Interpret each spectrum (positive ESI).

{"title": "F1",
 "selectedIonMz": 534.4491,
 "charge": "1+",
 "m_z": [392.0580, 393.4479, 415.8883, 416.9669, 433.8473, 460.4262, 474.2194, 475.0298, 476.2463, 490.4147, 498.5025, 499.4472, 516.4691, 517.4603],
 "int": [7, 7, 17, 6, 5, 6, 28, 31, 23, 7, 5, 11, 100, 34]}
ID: Ion formula probably C33H60NO4+. A better scan would help confirm this. Retention time: 75.5 min.

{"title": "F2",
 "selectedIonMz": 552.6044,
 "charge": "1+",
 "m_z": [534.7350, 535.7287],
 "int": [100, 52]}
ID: Ion formula probably C37H78NO+. A better scan would help confirm this. Retention time: 75.7 min.

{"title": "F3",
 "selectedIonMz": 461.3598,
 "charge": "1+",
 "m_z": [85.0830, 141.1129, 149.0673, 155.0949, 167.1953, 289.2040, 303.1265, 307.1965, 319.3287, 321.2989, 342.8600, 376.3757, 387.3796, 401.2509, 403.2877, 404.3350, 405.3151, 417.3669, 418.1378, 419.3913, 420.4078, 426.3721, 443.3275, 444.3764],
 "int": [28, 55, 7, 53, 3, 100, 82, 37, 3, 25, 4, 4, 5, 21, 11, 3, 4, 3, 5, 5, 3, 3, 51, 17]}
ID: Composition C29H49O4+; not identified further. A better scan would help confirm this. Much of the strong signal is not assigned to this ion. Retention time: 75.9 min.

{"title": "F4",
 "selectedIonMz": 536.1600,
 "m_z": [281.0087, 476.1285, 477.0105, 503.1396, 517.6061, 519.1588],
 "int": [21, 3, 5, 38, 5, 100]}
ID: Likely siloxane background ion. A better scan would help confirm this. Retention time: 76.8 min.

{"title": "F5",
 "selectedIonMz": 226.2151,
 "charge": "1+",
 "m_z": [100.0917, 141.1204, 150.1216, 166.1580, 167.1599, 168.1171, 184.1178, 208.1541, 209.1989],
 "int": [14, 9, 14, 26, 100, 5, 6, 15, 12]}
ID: Ion formula probably C14H28NO+. Much of the strong signal is not assigned to this ion. Retention time: 77.0 min.

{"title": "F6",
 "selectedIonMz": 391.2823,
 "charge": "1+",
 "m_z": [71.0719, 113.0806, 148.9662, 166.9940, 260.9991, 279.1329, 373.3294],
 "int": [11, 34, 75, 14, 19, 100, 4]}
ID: Ion formula probably C24H39O4+. A better scan would help confirm this. Much of the strong signal is not assigned to this ion. Retention time: 77.3 min.

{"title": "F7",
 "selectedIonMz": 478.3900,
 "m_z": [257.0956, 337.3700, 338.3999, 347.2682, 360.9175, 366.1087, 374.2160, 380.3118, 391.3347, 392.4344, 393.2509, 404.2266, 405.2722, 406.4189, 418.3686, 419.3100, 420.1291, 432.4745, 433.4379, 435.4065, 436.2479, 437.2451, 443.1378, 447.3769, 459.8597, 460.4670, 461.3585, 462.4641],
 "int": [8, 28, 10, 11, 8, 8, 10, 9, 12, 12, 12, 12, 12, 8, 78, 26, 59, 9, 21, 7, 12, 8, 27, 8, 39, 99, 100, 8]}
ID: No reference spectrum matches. Formula: undetermined. Neutral losses: C2H4O2 to 418.3686, C2H8NO4P to 337.3700. Retention time: 77.5 min.

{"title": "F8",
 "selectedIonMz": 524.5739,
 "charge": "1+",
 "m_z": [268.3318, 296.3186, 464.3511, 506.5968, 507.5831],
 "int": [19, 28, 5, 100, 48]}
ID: Ion formula probably C35H74NO+. Retention time: 78.3 min.

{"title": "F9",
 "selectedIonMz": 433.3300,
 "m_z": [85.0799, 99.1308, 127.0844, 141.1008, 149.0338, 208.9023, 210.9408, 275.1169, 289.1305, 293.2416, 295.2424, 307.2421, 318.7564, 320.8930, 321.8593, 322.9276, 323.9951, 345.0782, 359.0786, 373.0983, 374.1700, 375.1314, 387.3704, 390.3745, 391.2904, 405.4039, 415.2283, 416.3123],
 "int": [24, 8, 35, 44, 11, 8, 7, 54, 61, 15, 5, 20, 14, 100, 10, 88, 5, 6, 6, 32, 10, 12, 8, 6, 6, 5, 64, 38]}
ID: Ion formula probably C27H45O4+. A better scan would help confirm this. Much of the strong signal is not assigned to this ion. Retention time: 78.6 min.

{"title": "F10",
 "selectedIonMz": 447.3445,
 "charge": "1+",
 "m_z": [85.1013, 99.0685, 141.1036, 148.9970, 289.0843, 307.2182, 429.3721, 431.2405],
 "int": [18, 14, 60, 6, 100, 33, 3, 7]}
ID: Ion formula probably C28H47O4+. A better scan would help confirm this. Much of the strong signal is not assigned to this ion. Retention time: 78.8 min.

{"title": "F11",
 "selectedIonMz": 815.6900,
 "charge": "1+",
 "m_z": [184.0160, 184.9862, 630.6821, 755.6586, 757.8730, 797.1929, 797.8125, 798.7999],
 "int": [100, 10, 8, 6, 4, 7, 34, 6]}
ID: Ion formula probably C47H96N2O6P+. A better scan would help confirm this. Retention time: 79.0 min.

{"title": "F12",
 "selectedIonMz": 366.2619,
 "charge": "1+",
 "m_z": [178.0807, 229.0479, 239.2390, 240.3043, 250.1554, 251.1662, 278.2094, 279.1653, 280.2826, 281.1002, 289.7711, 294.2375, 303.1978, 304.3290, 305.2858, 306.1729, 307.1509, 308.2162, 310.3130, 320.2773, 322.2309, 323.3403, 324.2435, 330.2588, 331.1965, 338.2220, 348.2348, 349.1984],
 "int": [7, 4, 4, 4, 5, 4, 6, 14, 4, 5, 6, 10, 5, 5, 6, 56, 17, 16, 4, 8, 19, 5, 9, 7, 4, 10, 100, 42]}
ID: Ion formula probably C21H36NO4+. Much of the strong signal is not assigned to this ion. Retention time: 79.1 min.

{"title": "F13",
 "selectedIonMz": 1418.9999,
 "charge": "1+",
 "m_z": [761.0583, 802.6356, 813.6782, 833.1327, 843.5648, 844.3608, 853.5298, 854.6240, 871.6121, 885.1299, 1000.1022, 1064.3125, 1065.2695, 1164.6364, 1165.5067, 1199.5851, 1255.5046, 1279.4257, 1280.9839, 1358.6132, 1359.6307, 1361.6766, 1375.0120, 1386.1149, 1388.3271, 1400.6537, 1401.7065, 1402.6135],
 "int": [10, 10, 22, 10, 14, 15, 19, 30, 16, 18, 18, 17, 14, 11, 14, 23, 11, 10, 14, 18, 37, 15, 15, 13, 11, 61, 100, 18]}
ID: Ion formula probably C77H146NO17P2+. Retention time: 79.2 min.

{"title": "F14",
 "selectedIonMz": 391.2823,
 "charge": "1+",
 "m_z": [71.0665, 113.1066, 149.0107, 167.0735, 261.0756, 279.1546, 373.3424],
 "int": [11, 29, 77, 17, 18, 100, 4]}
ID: Ion formula probably C24H39O4+. Much of the strong signal is not assigned to this ion. Retention time: 79.3 min.

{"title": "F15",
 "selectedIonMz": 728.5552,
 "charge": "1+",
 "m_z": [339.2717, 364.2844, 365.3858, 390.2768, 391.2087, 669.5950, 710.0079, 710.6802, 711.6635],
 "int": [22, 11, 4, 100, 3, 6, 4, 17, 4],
 "annotation": ["", "C22H38NO3+", "", "C27H36NO+", "", "", "", "", ""]}
ID: Ion C41H79NO7P+, likely [M+H]+ of C41H78NO7P; structure open. Class: Glycerophospholipids. A better scan would help confirm this. Retention time: 79.7 min.

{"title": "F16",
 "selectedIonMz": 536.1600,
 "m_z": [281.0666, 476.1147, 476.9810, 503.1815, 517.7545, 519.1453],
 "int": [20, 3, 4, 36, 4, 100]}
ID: Likely siloxane background ion. A better scan would help confirm this. Retention time: 79.9 min.

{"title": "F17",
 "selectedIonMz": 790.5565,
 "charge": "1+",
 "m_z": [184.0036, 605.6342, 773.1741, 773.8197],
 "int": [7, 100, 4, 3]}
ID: Composition C42H81NO10P+; not identified further. A better scan would help confirm this. Much of the strong signal is not assigned to this ion. Retention time: 80.0 min.

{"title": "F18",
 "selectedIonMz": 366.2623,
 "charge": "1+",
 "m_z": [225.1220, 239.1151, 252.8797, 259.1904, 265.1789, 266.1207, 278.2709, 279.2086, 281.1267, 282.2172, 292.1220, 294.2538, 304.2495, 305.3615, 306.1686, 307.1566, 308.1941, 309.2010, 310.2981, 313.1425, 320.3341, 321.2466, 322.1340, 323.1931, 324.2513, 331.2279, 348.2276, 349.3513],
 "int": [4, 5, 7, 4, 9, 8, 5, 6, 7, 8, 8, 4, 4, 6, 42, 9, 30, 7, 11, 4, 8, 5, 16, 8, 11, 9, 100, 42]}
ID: Ion formula probably C21H36NO4+. Retention time: 80.2 min.

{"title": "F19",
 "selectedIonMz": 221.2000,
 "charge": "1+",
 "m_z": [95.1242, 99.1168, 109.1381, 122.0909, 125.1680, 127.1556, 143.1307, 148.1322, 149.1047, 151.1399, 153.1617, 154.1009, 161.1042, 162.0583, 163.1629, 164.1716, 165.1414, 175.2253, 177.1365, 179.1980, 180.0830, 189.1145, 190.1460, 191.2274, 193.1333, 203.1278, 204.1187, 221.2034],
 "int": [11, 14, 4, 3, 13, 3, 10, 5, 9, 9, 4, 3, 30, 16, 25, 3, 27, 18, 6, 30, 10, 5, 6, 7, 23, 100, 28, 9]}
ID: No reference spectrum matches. Formula: undetermined. Low-mass fragments fit 99.1168 C7H15+. Retention time: 80.3 min.

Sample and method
Organism: Homo sapiens
Instrument: LTQ Orbitrap Velos
Preparation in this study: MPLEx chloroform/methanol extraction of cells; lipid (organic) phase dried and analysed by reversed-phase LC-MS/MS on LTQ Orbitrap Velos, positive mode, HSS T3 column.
Run details: material: primary human airway epithelial cells; time: 48 h; treatment: icMERS-CoV infection; method: lipidomics, positive mode, LC-MS/MS, LTQ Orbitrap Velos; extract: MPLEx chloroform/methanol, lipid phase
Data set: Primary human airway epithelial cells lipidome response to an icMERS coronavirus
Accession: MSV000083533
